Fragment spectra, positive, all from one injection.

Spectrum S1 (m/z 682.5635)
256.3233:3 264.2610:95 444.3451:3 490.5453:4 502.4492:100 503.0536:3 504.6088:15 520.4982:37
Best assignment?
Ion formula C40H76NO7+; adduct and structure open. A better scan would help confirm this. RT 19.4 min.

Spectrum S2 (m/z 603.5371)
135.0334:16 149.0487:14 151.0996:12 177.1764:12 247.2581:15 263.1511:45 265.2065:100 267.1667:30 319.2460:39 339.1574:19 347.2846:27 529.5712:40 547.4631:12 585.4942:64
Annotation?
Best ion formula, uncertain: C39H71O4+. A better scan would help confirm this. Much of the strong signal is not assigned to this ion. RT 17.5 min.

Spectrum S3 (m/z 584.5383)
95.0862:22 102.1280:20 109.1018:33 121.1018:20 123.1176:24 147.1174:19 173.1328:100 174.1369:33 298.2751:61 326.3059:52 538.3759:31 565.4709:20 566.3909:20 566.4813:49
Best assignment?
By mass alone: 173.1328 C13H17+, 123.1176 C9H15+, 109.1018 C8H13+. No formula scored well. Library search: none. RT 17.8 min.

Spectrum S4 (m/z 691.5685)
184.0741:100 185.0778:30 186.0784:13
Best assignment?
Best ion formula, uncertain: C38H78N2O6P+. The selected precursor is its M+2 isotope peak. (p = 0.84). RT 17.6 min.

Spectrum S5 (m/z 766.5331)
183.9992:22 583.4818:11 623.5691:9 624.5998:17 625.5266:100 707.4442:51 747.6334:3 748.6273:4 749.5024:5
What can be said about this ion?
Best ion formula, uncertain: C43H75NO8P+. The selected precursor is its M+2 isotope peak. RT 18.4 min.

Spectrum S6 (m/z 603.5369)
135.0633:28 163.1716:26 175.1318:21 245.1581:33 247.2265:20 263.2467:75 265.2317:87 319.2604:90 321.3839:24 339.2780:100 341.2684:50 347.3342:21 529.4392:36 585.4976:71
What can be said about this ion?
Best ion formula, uncertain: C39H71O4+. Much of the strong signal is not assigned to this ion. RT 17.7 min.

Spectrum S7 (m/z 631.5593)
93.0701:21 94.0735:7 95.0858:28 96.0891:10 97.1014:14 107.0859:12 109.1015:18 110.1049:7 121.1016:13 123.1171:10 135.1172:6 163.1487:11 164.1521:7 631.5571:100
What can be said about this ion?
By mass alone: 109.1015 C8H13+, 95.0858 C7H11+, 93.0701 C7H9+. No formula scored well. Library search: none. RT 18.1 min.

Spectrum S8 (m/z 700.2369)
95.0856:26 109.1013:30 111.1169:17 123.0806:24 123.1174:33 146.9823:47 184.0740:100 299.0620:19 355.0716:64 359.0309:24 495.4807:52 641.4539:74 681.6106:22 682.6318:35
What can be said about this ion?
Reads as siloxane background ion. A better scan would help confirm this. (p = 0.93). RT 18.5 min.

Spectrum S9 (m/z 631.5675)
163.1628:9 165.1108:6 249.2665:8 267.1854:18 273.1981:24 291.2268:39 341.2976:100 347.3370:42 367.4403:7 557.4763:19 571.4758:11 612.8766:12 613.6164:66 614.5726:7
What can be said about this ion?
Best ion formula, uncertain: C41H75O4+. Much of the strong signal is not assigned to this ion. RT 19.5 min.

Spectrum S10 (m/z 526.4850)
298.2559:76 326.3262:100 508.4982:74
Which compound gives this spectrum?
Ion formula C32H64NO4+; adduct and structure open. A better scan would help confirm this. Much of the strong signal is not assigned to this ion. RT 17.7 min.

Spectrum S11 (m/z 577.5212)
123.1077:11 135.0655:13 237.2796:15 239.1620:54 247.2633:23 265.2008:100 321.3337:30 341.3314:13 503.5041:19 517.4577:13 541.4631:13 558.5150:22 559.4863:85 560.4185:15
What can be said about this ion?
Best ion formula, uncertain: C37H69O4+. A better scan would help confirm this. Much of the strong signal is not assigned to this ion. RT 17.3 min.

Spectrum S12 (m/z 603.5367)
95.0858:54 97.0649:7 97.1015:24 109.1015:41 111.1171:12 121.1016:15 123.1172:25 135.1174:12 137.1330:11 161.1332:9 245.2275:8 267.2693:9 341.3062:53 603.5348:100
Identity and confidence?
Peaks explained: 341.3062 C21H41O3+, 95.0858 C7H11+. Ion C39H71O4+, likely [M+H-H2O]+ of C39H72O5; structure open. Likely class: Glycerolipids. (p = 0.90). RT 18.0 min.

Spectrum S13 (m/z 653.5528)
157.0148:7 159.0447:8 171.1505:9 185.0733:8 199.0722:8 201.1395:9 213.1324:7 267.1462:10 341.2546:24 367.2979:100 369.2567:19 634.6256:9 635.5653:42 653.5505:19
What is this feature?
Ion formula C43H73O4+; adduct and structure open. A better scan would help confirm this. RT 17.4 min.

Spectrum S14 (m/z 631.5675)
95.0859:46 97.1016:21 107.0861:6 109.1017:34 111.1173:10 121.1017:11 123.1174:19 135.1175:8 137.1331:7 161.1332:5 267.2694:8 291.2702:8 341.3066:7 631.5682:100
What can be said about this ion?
Ion C41H75O4+, likely [M+H-H2O]+ of C41H76O5; structure open. Likely class: Glycerolipids. (p = 0.89). RT 19.5 min.

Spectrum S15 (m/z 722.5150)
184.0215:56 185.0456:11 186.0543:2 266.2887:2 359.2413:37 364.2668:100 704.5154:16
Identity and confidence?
Best ion formula, uncertain: C41H73NO7P+. A better scan would help confirm this. RT 19.2 min.

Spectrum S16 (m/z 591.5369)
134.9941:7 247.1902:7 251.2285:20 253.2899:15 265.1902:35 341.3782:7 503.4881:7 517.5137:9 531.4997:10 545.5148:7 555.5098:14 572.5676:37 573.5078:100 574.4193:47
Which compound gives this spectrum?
Ion formula C38H71O4+; adduct and structure open. A better scan would help confirm this. Much of the strong signal is not assigned to this ion. RT 18.1 min.

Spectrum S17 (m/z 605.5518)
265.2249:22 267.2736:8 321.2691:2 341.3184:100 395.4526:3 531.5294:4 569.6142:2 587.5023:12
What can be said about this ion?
Ion formula C39H73O4+; adduct and structure open. A better scan would help confirm this. Much of the strong signal is not assigned to this ion. RT 19.5 min.

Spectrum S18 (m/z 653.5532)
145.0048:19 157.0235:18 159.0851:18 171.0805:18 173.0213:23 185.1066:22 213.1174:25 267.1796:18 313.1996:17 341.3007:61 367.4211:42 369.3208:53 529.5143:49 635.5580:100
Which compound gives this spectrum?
Ion formula C43H73O4+; adduct and structure open. A better scan would help confirm this. Much of the strong signal is not assigned to this ion. RT 17.6 min.

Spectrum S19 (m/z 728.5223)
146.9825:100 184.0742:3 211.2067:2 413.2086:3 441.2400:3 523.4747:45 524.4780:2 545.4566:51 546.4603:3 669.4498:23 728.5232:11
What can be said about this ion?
Precursor loses C3H9N to 669.4498. Fragments: 669.4498 C35H67NaO8P+, 523.4747 C33H63O4+, 146.9825 C2H5NaO4P+. Ion C38H76NNaO8P+, likely [M+Na]+ of C38H76NO8P; structure open. Likely class: Glycerophospholipids. (p = 0.90). RT 18.6 min.

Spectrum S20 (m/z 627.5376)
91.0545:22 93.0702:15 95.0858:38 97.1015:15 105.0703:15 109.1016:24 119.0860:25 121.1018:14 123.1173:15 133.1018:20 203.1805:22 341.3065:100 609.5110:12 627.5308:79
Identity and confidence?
Ranked ion formulas (unconfirmed): C41H71O4+, score 0.62. Top candidate: [M+H]+ of C41H70O4. Under C41H71O4+: peaks explained: 341.3065 C21H41O3+, 119.0860 C9H11+, 109.1016 C8H13+, 95.0858 C7H11+. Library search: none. RT 17.5 min.

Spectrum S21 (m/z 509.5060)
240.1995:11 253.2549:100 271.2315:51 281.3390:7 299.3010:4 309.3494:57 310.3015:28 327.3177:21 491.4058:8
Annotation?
Ion formula C32H65N2O2+; adduct and structure open. A better scan would help confirm this. RT 17.9 min.

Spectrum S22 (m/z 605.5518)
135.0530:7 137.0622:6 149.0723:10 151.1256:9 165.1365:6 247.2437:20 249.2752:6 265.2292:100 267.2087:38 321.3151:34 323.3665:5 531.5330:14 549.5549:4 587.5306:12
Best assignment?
Best ion formula, uncertain: C39H73O4+. RT 19.1 min.

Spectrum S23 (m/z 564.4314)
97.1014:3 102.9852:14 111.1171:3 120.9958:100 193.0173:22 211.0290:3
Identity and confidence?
Main product ions: 193.0173 C6H9O5S+, 120.9958 C3H5O3S+, 102.9852 C3H3O2S+. Ion C30H62NO6S+, likely [M+NH4]+ of C30H58O6S; structure open. (p = 0.83). RT 17.3 min.
Chance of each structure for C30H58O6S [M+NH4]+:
  Propanoic acid, 3,3'-sulfonylbis-, didodecyl ester, CCCCCCCCCCCCOC(=O)CCS(=O)(=O)CCC(=O)OCCCCCCCCCCCC, p=0.46
  other, p=0.54

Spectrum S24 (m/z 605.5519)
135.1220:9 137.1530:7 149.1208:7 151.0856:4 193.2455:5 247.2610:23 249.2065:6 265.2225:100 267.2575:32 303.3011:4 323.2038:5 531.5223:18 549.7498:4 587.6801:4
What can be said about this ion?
Best ion formula, uncertain: C39H73O4+. Much of the strong signal is not assigned to this ion. RT 19.0 min.

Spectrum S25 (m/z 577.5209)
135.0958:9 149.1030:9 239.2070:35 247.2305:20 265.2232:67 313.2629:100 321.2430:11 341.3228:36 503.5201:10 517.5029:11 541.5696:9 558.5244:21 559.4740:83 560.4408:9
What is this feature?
Precursor loses C2H2O3 to 503.5201. Ion formula C37H69O4+; adduct and structure open. A better scan would help confirm this. Much of the strong signal is not assigned to this ion. RT 17.6 min.

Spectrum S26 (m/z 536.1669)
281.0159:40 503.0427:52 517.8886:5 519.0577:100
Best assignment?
Reads as siloxane background ion. A better scan would help confirm this. (p = 0.93). RT 19.0 min.

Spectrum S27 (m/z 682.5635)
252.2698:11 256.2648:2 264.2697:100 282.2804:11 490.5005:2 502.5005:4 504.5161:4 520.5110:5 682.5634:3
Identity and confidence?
Main product ions: 520.5110 C34H66NO2+, 282.2804 C18H36NO+, 264.2697 C18H34N+, 252.2698 C17H34N+. Likely the lipid HexCer 34:1;O2 (C40H77NO8, [M+H-H2O]+). (p = 0.81). RT 19.4 min.

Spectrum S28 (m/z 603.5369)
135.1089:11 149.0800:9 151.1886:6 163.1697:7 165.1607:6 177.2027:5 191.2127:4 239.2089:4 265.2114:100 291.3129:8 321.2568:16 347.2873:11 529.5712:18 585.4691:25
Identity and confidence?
Best ion formula, uncertain: C39H71O4+. Much of the strong signal is not assigned to this ion. RT 17.3 min.

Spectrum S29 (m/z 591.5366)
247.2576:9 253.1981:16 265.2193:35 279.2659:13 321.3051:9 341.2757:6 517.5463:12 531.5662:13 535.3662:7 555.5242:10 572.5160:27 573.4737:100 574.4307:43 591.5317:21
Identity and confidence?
Best ion formula, uncertain: C38H71O4+. A better scan would help confirm this. Much of the strong signal is not assigned to this ion. RT 17.9 min.

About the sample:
Organism: Homo sapiens
Acquired on: LTQ Orbitrap Velos
This injection: material: cells; treatment: SARS-CoV-2 infection (USA-WA1/2020); time: 24 h; strain: HEK293T-ACE2
Title: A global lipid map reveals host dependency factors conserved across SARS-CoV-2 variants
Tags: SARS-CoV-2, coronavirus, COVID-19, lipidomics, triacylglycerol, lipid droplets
